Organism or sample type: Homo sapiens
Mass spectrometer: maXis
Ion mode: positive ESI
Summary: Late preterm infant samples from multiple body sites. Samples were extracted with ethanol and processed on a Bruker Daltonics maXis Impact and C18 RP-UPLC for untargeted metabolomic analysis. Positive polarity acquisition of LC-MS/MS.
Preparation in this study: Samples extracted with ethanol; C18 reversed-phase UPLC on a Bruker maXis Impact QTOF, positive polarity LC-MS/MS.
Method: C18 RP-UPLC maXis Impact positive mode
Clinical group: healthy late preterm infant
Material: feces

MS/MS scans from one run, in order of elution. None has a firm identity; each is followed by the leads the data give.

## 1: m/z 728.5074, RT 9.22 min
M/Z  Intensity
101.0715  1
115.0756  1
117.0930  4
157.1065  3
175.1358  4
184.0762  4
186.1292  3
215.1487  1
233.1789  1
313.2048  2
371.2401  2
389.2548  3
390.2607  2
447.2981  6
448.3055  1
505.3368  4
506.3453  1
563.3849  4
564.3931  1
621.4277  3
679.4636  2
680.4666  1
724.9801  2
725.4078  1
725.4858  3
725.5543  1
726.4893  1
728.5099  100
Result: Fragments with one fitting formula: 115.0756 C6H11O2+, 101.0715 C4H9N2O+.

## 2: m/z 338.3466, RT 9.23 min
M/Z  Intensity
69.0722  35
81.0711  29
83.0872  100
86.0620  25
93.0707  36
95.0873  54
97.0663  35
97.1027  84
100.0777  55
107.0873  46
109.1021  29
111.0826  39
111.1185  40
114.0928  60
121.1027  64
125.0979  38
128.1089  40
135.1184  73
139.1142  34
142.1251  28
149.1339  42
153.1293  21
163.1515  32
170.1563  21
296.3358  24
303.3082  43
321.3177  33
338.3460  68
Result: Mass differences fit H2O + NH3 to 303.3082, C2H2O to 296.3358. Fragments with one fitting formula: 109.1021 C8H13+, 93.0707 C7H9+.

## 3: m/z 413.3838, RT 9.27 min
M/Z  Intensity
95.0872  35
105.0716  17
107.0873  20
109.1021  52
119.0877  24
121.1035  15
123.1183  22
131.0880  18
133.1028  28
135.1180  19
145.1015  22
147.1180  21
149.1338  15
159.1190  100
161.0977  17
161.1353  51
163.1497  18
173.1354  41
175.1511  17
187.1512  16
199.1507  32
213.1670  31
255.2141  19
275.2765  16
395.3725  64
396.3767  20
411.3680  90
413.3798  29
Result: Mass differences fit H2O to 395.3725. Fragments with one fitting formula: 145.1015 C11H13+, 109.1021 C8H13+.

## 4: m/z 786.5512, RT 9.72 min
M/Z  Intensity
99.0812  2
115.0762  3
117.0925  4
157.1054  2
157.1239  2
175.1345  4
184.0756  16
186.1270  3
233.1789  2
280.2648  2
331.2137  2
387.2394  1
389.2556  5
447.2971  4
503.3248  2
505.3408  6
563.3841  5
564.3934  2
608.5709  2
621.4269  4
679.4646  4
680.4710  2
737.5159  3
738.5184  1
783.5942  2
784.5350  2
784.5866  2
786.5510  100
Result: Fragments with one fitting formula: 115.0762 C6H11O2+, 99.0812 C6H11O+.

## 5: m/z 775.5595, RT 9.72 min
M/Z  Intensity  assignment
99.0813  21  C6H11O+
115.0766  60
117.0921  69
157.1253  26
175.1354  55
184.0751  100  C12H10NO+
233.1777  33
313.2021  17
331.2097  17  C17H31O6+
371.2426  18  C20H35O6+
387.2402  20  C19H36N2O4P+
389.2578  45
445.2816  30
447.2974  54
503.3272  17  C25H48N2O6P+
505.3414  52  C25H50N2O6P+
561.3618  18
563.3834  36  C28H56N2O7P+
564.3834  16
619.4094  20  C31H60N2O8P+
621.4271  27  C31H62N2O8P+
622.4312  18
679.4679  34
680.4719  18
737.5120  23
772.0304  69
772.5306  55
773.5417  24
Result: Ion formula probably C41H80N2O9P+.

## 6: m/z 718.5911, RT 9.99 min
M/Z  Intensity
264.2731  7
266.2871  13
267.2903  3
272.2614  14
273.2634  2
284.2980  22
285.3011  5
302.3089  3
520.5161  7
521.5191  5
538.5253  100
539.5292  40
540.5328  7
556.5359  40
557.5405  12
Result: Mass differences fit C6H10O5 to 556.5359, C6H12O6 to 538.5253.

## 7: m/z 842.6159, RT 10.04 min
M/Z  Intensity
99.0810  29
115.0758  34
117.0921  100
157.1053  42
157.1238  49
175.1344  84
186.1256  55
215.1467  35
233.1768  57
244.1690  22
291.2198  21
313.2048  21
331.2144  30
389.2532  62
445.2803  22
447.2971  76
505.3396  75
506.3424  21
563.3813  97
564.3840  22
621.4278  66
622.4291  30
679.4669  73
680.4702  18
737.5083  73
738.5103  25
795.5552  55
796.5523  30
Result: Fragments with one fitting formula: 115.0758 C6H11O2+, 99.0810 C6H11O+.

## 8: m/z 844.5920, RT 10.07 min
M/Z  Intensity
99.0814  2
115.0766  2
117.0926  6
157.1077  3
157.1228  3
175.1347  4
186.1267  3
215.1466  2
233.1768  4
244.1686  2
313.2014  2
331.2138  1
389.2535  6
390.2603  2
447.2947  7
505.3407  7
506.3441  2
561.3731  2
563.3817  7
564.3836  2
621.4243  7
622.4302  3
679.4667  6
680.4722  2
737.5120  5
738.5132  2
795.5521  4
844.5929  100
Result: Fragments with one fitting formula: 157.1228 C9H17O2+, 157.1077 C6H13N4O+, 99.0814 C6H11O+.

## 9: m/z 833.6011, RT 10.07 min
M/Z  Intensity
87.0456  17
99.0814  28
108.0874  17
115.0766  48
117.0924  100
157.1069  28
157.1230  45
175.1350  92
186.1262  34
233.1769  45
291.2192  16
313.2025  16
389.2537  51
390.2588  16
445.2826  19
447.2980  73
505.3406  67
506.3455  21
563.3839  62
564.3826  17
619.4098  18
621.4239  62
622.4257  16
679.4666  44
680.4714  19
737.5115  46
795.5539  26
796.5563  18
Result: Fragments with one fitting formula: 157.1230 C9H17O2+, 99.0814 C6H11O+.

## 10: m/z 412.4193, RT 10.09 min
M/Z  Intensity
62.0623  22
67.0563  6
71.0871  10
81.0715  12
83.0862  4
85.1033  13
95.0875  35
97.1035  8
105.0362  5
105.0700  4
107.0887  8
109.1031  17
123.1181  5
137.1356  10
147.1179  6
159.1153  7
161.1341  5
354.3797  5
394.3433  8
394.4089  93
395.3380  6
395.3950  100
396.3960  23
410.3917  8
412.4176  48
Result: Mass differences fit NH3 to 395.3950, H2O to 394.4089.

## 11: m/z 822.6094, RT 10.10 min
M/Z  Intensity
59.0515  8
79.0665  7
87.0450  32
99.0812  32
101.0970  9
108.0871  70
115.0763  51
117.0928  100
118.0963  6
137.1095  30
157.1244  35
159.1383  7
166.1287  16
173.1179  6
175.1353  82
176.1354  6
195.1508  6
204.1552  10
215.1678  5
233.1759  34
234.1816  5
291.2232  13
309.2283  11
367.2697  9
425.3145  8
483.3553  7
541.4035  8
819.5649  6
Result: Fragments with one fitting formula: 173.1179 C9H17O3+, 159.1383 C9H19O2+, 115.0763 C6H11O2+, 101.0970 C6H13O+, 99.0812 C6H11O+, 87.0450 C4H7O2+.

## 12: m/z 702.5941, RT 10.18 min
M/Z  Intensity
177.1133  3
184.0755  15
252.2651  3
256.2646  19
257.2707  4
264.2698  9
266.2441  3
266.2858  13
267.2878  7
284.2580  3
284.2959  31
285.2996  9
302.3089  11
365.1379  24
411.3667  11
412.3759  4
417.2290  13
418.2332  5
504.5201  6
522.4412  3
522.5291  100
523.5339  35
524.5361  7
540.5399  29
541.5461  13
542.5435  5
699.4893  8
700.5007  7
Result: Mass differences fit C6H10O5 to 540.5399, C6H12O6 to 522.5291.

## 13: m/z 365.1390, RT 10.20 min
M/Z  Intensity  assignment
243.1017  8  C15H15O3+
363.3743  4
365.1393  100  C22H21O5+ precursor
Result: Ion formula probably C22H21O5+. A better scan would help confirm this. (p = 0.71)

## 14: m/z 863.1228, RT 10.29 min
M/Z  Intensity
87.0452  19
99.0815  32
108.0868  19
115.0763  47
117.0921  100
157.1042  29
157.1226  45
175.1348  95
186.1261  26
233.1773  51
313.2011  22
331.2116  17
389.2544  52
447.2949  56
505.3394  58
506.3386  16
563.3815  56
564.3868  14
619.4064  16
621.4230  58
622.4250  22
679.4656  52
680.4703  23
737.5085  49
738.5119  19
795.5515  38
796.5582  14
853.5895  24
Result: Fragments with one fitting formula: 157.1226 C9H17O2+, 115.0763 C6H11O2+.

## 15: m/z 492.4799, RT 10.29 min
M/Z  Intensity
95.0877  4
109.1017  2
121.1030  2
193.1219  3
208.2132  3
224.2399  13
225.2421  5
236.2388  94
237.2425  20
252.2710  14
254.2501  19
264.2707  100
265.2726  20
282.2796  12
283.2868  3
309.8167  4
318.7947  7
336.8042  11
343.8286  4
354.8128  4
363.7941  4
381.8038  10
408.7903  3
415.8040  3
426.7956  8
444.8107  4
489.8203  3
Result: Ion formula probably C32H62NO2+. This ion alone may not settle the call.
